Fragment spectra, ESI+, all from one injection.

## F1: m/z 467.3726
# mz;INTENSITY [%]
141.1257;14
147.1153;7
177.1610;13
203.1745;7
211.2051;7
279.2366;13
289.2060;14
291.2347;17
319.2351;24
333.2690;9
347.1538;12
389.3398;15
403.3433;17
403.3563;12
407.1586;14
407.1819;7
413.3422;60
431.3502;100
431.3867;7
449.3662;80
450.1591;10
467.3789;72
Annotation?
Neutral losses: 2 H2O to 431.3502, 3 H2O to 413.3422, CH2O2 + H2O to 403.3563. No formula scored well. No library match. Observed at 67 s.

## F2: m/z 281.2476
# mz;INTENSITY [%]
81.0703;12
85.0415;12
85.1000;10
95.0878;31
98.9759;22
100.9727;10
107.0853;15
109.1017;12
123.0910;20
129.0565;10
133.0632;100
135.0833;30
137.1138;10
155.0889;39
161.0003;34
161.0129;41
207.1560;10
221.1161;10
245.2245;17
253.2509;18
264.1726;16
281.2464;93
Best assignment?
Tentative composition C18H33O2+. Some main peaks are unassigned, so the spectrum may be mixed. Observed at 61 s.

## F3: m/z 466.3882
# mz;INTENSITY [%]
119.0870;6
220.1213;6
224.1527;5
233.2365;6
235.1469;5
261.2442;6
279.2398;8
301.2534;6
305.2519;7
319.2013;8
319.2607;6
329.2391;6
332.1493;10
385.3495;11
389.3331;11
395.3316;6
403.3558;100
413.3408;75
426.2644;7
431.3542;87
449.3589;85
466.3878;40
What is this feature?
Tentative composition C28H52NO4+. The call may need more than this one scan. Estimated probability 0.57. Observed at 117 s.
Peaks: 235.1469 = C18H19+ | 261.2442 = C15H33O3+ | 395.3316 = C28H43O+ loss of H9NO3 | 403.3558 = C27H47O2+ loss of CH5NO2 | 413.3408 = C28H45O2+ loss of 2 H2O + NH3 | 431.3542 = C28H47O3+ loss of H2O + NH3 | 466.3878 = C28H52NO4+ precursor

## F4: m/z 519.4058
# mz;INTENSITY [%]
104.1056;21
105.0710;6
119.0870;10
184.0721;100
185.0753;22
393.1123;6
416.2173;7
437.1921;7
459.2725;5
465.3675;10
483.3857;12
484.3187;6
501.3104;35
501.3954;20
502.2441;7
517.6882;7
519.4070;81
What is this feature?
Neutral losses: H2O to 501.3954, 2 H2O to 483.3857. Small ions: 105.0710 C8H9+. No formula scored well. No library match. Observed at 67 s.

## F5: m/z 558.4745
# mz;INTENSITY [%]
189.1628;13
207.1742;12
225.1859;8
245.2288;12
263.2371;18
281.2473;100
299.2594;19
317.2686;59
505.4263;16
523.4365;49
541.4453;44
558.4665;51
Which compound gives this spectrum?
Neutral losses: H2O + NH3 to 523.4365. Tentative formulas, best first: C32H64NO6+, score 0.87. If right, neutral C32H60O6, [M+NH4]+. Under C32H64NO6+: main product ions: 541.4453 C32H61O6+, 523.4365 C32H59O5+, 505.4263 C32H57O4+, 317.2686 C18H37O4+, 299.2594 C18H35O3+, 281.2473 C18H33O2+, 263.2371 C18H31O+, 225.1859 C14H25O2+, 207.1742 C14H23O+, 189.1628 C14H21+. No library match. Observed at 109 s.

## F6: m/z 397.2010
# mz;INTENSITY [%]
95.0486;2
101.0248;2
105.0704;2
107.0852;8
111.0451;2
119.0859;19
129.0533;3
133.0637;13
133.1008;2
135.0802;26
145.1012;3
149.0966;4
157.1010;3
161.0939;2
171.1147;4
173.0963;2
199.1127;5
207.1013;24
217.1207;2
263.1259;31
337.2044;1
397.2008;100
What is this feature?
Tentative composition C24H29O5+. Estimated probability 0.58. Observed at 66 s.
Peaks: 95.0486 = C6H7O+ | 105.0704 = C8H9+ | 107.0852 = C8H11+ | 111.0451 = C6H7O2+ | 119.0859 = C9H11+ | 133.0637 = C9H9O+ | 133.1008 = C10H13+ | 135.0802 = C9H11O+ | 145.1012 = C11H13+ | 149.0966 = C10H13O+ | 157.1010 = C12H13+ | 173.0963 = C12H13O+ | 199.1127 = C14H15O+ loss of C10H14O4 | 207.1013 = C12H15O3+ loss of C12H14O2 | 263.1259 = C15H19O4+ loss of C9H10O | 397.2008 = C24H29O5+ precursor
Possible structures for C24H30O6 [M+H-H2O]+ (probability): 0.10 Dimethyldibenzylidene sorbitol, Cc1ccc(C2OC3COC(c4ccc(C)c(C)c4)OC3C(C(O)CO)O2)cc1C | 0.03 Cc1cc(C)cc(C2OC3COC(c4cc(C)cc(C)c4)OC3C(C(O)CO)O2)c1 | 0.87 something else

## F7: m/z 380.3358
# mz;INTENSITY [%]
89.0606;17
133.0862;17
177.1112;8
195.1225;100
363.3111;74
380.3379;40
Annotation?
Likely 3,6,9,12-Tetraoxatetracosan-1-ol, CCCCCCCCCCCCOCCOCCOCCOCCO or a close isomer (C20H42O5, [M+NH4]+). Class: Organooxygen compounds. Estimated probability 0.79. Observed at 107 s.
Peaks: 195.1225 = C8H19O5+ loss of C12H27N | 363.3111 = C20H43O5+ loss of NH3 | 380.3379 = C20H46NO5+ precursor
Possible structures for C20H42O5 [M+NH4]+ (probability): 0.79 3,6,9,12-Tetraoxatetracosan-1-ol, CCCCCCCCCCCCOCCOCCOCCOCCO | 0.04 2-[2-[2-[2-(3-methylundecoxy)ethoxy]ethoxy]ethoxy]ethanol, CCCCCCCCC(C)CCOCCOCCOCCOCCO | 0.17 something else

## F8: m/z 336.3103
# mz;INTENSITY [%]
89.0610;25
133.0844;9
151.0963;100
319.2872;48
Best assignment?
Tentatively Triethylene Glycol Monododecyl Ether, CCCCCCCCCCCCOCCOCCOCCO or a related isomer (C18H38O4, [M+NH4]+). Class: Organooxygen compounds. A better scan would help confirm this. Estimated probability 0.66. Observed at 112 s.
Peaks: 151.0963 = C6H15O4+ loss of C12H27N
Possible structures for C18H38O4 [M+NH4]+ (probability): 0.66 Triethylene Glycol Monododecyl Ether, CCCCCCCCCCCCOCCOCCOCCO | 0.05 2-[2-[2-(10-methylundecoxy)ethoxy]ethoxy]ethanol, CC(C)CCCCCCCCCOCCOCCOCCO | 0.04 2-[2-[2-(3-methylundecoxy)ethoxy]ethoxy]ethanol, CCCCCCCCC(C)CCOCCOCCOCCO | 0.04 2-[2-[2-(9-methylundecoxy)ethoxy]ethoxy]ethanol, CCC(C)CCCCCCCCOCCOCCOCCO | 0.03 2-[2-[2-(5-methylundecoxy)ethoxy]ethoxy]ethanol, CCCCCCC(C)CCCCOCCOCCOCCO | 0.18 something else

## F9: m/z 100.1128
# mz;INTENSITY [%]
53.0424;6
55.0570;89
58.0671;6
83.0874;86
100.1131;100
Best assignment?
Composition C6H14N+; not identified further. Observed at 117 s.

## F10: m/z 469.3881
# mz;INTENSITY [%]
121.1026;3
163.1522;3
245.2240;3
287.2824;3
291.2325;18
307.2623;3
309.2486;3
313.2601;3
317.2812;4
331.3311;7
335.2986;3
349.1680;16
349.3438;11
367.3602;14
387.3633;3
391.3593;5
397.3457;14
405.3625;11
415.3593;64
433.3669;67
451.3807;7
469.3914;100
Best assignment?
Neutral losses: 2 H2O to 433.3669. Tentative formulas, best first: C28H53O5+, score 0.88. If right, neutral C28H52O5, [M+H]+. Under C28H53O5+: fragment formulas: 451.3807 C28H51O4+, 433.3669 C28H49O3+, 415.3593 C28H47O2+, 397.3457 C28H45O+, 391.3593 C26H47O2+, 387.3633 C27H47O+, 307.2623 C20H35O2+. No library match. Observed at 89 s.

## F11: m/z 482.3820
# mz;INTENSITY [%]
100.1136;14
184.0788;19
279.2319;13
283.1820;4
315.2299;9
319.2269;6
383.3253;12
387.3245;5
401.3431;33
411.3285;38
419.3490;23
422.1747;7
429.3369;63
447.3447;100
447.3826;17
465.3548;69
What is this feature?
Likely formula C28H48O5 ([M+NH4]+, ion C28H52NO5+). Estimated probability 0.81. Observed at 60 s.
Peaks: 279.2319 = C18H31O2+ | 387.3245 = C26H43O2+ loss of C2H9NO3 | 401.3431 = C27H45O2+ loss of CH7NO3 | 411.3285 = C28H43O2+ loss of H9NO3 | 419.3490 = C27H47O3+ loss of CH5NO2 | 429.3369 = C28H45O3+ loss of 2 H2O + NH3 | 447.3447 = C28H47O4+ loss of H2O + NH3 | 465.3548 = C28H49O5+ loss of NH3

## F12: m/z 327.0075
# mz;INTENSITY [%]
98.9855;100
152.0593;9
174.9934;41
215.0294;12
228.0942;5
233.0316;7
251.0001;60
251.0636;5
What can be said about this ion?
Tentative composition C9H19Cl3O4P+. Observed at 64 s.

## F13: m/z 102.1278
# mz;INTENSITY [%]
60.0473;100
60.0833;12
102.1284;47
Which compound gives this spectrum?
Tentative composition C6H16N+. May be an in-source fragment. Observed at 74 s.

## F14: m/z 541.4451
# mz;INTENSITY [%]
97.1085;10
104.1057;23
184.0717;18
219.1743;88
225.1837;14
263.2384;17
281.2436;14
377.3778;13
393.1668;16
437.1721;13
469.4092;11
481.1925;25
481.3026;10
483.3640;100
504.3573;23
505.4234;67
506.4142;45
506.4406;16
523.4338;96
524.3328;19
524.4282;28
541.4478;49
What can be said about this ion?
Tentative composition C32H61O6+. Observed at 113 s.

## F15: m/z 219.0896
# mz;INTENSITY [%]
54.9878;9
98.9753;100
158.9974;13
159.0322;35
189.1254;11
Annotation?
Likely metal adduct ion. Estimated probability 0.71. Observed at 63 s.

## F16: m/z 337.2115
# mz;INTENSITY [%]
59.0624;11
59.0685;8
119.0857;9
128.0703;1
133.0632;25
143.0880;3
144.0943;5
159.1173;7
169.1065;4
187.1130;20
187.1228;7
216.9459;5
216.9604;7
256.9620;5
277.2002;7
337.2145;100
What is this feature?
Small ions: 159.1173 C12H15+, 119.0857 C9H11+. No formula scored well. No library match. Observed at 69 s.

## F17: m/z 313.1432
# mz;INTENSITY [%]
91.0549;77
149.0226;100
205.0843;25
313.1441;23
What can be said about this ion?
Likely Benzyl butyl phthalate, CCCCOC(=O)c1ccccc1C(=O)OCc1ccccc1 or a close isomer (C19H20O4, [M+H]+). Class: Benzene and substituted derivatives. Estimated probability 0.81. Observed at 61 s.
Peaks: 91.0549 = C7H7+ | 149.0226 = C8H5O3+ loss of C11H16O | 313.1441 = C19H21O4+ precursor
Possible structures for C19H20O4 [M+H]+ (probability): 0.45 Benzyl butyl phthalate, CCCCOC(=O)c1ccccc1C(=O)OCc1ccccc1 | 0.55 something else

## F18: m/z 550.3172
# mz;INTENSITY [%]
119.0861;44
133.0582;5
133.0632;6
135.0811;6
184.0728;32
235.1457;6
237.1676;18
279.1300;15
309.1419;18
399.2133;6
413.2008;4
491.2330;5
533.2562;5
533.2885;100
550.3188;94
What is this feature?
Neutral losses: NH3 to 533.2885. Small ions: 135.0811 C9H11O+, 119.0861 C9H11+. No formula scored well. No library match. Observed at 105 s.

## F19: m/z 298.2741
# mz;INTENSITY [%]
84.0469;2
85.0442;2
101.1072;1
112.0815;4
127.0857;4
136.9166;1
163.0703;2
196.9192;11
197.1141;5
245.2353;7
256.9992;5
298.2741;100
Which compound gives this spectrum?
Likely formula C18H35NO2 ([M+H]+, ion C18H36NO2+). Observed at 114 s.

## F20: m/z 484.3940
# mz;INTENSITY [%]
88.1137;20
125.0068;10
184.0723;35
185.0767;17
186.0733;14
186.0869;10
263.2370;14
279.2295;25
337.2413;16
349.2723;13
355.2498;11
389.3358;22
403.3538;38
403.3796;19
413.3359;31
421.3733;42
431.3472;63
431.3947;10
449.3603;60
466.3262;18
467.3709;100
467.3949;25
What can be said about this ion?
No formula scored well. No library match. Observed at 72 s.

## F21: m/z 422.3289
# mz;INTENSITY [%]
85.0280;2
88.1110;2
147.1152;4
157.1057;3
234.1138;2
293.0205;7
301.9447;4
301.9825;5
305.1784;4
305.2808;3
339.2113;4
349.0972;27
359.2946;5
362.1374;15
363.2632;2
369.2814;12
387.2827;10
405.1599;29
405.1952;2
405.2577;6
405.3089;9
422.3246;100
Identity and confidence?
Small ions: 88.1110 C5H14N+, 85.0280 C4H5O2+. No formula scored well. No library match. Observed at 65 s.

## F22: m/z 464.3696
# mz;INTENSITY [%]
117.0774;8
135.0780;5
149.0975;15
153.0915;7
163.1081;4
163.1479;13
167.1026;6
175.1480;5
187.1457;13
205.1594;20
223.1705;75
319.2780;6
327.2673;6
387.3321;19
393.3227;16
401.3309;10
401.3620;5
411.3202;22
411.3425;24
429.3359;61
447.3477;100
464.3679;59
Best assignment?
Small ions: 163.1479 C12H19+. Tentative formulas, best first: C28H50NO4+, score 0.18. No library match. Observed at 107 s.

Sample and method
Species named by the depositors: Homo sapiens
Title: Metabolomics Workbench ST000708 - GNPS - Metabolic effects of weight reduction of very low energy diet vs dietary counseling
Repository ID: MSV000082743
